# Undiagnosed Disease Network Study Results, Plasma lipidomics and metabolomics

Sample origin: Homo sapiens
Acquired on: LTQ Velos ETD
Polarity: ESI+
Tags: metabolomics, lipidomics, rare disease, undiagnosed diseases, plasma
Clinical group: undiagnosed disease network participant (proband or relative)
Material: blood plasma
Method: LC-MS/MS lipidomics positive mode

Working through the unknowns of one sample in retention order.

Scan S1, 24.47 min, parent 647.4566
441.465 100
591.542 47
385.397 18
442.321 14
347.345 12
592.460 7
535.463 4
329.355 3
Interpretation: The ion is C42H64O3P+. This scan alone may not settle the call.

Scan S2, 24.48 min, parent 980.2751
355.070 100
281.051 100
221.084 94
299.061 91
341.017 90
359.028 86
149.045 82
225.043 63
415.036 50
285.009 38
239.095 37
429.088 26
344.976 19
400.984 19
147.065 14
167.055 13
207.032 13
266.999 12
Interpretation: Fragments with one fitting formula: 149.045 C5H9O5+, 147.065 C6H11O4+.

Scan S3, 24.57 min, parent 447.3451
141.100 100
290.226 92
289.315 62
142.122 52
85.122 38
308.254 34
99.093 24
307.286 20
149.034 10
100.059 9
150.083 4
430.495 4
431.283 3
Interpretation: Tentative composition C28H47O4+. This scan alone may not settle the call. Much of the strong signal is not assigned to this ion.

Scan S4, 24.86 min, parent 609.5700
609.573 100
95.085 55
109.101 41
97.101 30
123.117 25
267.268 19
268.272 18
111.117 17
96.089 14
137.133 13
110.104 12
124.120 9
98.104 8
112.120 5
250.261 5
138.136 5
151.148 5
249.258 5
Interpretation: Tentative composition C39H75O4+.

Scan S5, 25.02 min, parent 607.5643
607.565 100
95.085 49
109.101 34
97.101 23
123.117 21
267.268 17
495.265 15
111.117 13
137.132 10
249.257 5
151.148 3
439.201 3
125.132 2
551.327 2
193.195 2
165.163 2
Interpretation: The ion is C39H75O4+.
Assigned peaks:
m/z 95.085 C7H11+
m/z 97.101 C7H13+
m/z 109.101 C8H13+
m/z 111.117 C8H15+
m/z 123.117 C9H15+
m/z 125.132 C9H17+
m/z 137.132 C10H17+
m/z 151.148 C11H19+
m/z 193.195 C14H25+
m/z 249.257 C18H33+
m/z 267.268 C18H35O+
m/z 607.565 precursor

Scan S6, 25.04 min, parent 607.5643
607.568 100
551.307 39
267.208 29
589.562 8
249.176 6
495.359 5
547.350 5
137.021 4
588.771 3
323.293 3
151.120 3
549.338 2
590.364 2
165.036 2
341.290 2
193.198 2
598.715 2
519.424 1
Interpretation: Tentative composition C39H75O4+. This scan alone may not settle the call.

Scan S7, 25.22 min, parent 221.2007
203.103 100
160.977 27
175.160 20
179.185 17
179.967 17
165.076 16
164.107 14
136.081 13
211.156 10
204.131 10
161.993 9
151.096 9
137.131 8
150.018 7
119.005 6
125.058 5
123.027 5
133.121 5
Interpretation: Mass differences fit C2H6O to 175.160.

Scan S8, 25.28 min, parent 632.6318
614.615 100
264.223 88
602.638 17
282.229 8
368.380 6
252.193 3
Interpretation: The ion is C42H82NO2+. This scan alone may not settle the call.

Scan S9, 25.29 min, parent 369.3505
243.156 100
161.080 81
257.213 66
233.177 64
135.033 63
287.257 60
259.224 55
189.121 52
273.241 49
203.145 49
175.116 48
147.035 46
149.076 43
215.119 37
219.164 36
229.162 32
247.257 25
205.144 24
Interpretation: Tentative composition C27H45+. This scan alone may not settle the call. Much of the strong signal is not assigned to this ion.

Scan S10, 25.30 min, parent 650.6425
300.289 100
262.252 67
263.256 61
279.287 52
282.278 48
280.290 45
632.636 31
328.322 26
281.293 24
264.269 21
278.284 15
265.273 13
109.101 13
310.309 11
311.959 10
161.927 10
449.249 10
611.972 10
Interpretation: The ion is C42H84NO3+.

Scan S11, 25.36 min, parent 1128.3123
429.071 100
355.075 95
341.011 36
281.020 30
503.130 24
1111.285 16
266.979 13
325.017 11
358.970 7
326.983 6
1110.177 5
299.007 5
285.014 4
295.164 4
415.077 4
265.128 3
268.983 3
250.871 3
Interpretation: Reads as siloxane background ion. This scan alone may not settle the call.

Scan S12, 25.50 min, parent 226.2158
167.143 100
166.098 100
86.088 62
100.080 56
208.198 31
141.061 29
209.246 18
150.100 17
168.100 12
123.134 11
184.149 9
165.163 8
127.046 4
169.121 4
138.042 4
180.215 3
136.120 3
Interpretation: Tentative composition C14H28NO+. Much of the strong signal is not assigned to this ion.

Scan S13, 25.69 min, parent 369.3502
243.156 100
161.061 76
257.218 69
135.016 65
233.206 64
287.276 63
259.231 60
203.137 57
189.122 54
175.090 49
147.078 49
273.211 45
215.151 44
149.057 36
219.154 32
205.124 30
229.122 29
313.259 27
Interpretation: Tentative composition C27H45+. This scan alone may not settle the call. Much of the strong signal is not assigned to this ion.

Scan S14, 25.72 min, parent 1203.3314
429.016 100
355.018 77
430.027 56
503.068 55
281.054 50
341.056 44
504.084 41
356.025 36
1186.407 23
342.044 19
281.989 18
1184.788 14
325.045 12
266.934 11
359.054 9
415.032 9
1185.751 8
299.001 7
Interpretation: Reads as siloxane background ion. This scan alone may not settle the call.

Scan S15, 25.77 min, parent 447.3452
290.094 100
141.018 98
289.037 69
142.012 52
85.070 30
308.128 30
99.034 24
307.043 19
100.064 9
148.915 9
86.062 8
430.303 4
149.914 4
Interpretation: Tentative composition C28H47O4+. This scan alone may not settle the call. Much of the strong signal is not assigned to this ion.
